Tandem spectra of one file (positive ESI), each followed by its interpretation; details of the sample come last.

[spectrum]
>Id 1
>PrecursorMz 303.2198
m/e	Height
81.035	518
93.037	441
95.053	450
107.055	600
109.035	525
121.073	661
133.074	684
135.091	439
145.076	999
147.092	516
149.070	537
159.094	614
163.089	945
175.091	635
Unassigned. Observed at 3 s.

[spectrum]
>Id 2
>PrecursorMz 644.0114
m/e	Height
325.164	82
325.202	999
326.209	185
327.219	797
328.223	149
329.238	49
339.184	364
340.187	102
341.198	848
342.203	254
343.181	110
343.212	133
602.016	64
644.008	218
Likely inorganic or metal-containing ion. This scan alone may not settle the call. Observed at 4 s.

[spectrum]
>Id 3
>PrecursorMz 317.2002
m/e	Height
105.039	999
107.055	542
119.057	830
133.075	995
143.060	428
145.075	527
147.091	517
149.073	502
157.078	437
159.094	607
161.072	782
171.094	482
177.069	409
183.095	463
Fragments with one fitting formula: 143.060 C9H7N2+. Observed at 9 s.

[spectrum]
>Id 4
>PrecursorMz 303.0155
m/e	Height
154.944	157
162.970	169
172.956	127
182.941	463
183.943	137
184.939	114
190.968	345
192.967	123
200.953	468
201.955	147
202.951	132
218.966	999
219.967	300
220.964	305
Likely inorganic or metal-containing ion. Observed at 13 s.

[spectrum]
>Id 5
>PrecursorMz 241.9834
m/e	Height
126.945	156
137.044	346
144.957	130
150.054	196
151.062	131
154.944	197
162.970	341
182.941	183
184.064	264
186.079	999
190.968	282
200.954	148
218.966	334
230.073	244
Not annotated. Observed at 13 s.

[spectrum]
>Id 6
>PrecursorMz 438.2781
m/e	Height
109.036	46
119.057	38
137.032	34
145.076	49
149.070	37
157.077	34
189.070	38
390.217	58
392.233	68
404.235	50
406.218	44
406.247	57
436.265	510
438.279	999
No annotation. Observed at 21 s.

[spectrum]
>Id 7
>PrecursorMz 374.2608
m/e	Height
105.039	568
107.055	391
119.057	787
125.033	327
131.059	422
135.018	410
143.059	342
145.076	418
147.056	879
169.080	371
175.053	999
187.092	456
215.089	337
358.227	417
No annotation. Observed at 25 s.

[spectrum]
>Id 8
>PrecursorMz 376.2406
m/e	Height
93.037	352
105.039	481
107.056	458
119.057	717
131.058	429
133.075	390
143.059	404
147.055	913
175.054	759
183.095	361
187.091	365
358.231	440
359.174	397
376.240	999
Not annotated. Observed at 32 s.

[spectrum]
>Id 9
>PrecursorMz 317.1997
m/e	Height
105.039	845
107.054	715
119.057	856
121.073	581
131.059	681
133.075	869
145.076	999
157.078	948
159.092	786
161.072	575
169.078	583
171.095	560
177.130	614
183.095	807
No confident match or formula. Observed at 32 s.

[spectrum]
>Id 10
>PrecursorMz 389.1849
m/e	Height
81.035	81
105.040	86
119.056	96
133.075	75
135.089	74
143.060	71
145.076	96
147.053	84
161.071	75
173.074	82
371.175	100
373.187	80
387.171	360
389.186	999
Ion formula probably C24H25N2O3+. Possibly formed in the source. Observed at 33 s.

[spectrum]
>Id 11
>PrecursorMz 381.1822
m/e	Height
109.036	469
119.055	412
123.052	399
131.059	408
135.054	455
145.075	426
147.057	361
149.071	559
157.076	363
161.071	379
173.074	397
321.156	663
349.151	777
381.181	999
Ion C22H25N2O4+, likely [M+H]+ of C22H24N2O4; structure open. Observed at 34 s.

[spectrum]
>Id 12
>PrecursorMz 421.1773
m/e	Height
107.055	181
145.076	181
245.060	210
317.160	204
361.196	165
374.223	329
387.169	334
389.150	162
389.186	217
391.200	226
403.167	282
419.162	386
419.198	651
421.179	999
Neutral losses: CH4O to 389.150. Observed at 46 s.

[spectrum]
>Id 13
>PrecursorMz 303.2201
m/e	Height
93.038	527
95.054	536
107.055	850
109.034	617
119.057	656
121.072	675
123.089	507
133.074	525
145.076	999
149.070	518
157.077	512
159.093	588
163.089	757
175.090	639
No annotation. Observed at 49 s.

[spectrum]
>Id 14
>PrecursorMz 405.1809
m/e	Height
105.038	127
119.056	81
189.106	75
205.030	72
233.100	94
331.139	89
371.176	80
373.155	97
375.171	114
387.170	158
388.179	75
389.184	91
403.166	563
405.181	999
Ion formula probably C24H25N2O4+. This scan alone may not settle the call. Observed at 51 s.

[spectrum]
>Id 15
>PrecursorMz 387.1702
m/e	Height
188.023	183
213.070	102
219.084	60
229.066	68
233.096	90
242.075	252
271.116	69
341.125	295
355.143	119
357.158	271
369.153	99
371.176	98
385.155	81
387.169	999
Likely metal adduct ion. Observed at 56 s.

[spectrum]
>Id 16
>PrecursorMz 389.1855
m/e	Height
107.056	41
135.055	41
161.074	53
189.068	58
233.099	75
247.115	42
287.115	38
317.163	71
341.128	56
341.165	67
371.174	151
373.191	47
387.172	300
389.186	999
Neutral losses: H2O to 371.174. Observed at 63 s.

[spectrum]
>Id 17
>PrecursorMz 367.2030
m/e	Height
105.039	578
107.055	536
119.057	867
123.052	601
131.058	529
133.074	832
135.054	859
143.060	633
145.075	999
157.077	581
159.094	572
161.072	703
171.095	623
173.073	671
Ion C22H27N2O3+, likely [M+H]+ of C22H26N2O3; structure open. Some main peaks are unassigned, so the spectrum may be mixed. Observed at 67 s.

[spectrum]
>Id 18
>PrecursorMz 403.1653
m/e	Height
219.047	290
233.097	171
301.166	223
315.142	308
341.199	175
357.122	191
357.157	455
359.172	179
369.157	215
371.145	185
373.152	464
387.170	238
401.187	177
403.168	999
Neutral losses: C2H6O to 357.122. Observed at 71 s.

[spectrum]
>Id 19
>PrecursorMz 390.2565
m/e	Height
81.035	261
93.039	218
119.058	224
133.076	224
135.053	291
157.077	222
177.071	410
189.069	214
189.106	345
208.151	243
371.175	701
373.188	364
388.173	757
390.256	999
Unassigned. Observed at 73 s.

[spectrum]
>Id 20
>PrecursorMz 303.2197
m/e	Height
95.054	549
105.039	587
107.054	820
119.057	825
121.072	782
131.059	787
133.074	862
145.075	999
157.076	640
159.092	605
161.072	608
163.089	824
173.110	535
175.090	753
Unassigned. Observed at 74 s.

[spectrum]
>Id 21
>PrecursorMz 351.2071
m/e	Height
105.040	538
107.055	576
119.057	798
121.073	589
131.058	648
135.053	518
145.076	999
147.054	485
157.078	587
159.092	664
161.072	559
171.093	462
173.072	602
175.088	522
Not annotated. Observed at 83 s.

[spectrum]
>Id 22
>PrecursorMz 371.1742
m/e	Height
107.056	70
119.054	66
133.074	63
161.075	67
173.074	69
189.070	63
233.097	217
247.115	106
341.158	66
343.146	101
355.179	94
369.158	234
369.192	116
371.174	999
Unassigned. Observed at 88 s.

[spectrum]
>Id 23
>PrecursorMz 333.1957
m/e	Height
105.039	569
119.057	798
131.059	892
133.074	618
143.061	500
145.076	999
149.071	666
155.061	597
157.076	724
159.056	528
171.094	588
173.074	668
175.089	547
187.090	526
Fragments with one fitting formula: 143.061 C9H7N2+. Observed at 95 s.

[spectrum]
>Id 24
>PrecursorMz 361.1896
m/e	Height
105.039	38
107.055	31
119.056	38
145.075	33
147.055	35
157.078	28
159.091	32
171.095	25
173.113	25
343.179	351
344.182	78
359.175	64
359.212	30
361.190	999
Ion formula probably C21H26N2NaO2+. Observed at 96 s.
Peak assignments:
147.055 = C8H7N2O+
343.179 = C21H24N2NaO+
361.190 = C21H26N2NaO2+ (precursor)

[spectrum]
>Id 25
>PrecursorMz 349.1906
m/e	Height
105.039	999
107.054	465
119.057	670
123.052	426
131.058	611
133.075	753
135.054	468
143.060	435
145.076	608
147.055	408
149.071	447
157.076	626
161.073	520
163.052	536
Fragments with one fitting formula: 143.060 C9H7N2+. Observed at 96 s.

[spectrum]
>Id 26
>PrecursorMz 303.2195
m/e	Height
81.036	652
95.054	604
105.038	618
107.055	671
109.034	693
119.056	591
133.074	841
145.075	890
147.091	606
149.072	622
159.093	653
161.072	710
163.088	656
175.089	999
Unknown. Observed at 98 s.

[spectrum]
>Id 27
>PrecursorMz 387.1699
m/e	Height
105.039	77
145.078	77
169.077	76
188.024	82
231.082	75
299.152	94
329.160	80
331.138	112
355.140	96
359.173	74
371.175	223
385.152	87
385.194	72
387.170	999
Ion formula probably C24H23N2O3+. This scan alone may not settle the call. Observed at 103 s.

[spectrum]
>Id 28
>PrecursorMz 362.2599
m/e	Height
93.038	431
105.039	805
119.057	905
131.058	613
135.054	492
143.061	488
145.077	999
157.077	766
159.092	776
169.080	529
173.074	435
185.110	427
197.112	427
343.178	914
Fragments with one fitting formula: 143.061 C9H7N2+. Observed at 110 s.

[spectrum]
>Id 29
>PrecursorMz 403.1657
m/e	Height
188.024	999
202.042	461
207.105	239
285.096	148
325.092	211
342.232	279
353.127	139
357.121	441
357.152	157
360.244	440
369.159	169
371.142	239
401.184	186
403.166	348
Likely metal adduct ion. Observed at 117 s.

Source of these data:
Source: Sarcophyton glaucum
Mass spectrometer: maXis
Preparation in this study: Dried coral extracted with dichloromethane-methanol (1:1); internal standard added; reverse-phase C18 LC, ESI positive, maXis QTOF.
Sample metadata: material: soft coral tissue, dried; genotype: clade D; method: C18 reverse phase, ESI positive, maXis; latitude and longitude as deposited: 7.54 N, 134.47 E; extract: dichloromethane-methanol (1:1)
Project: Sarcophyton coral samples from Palau
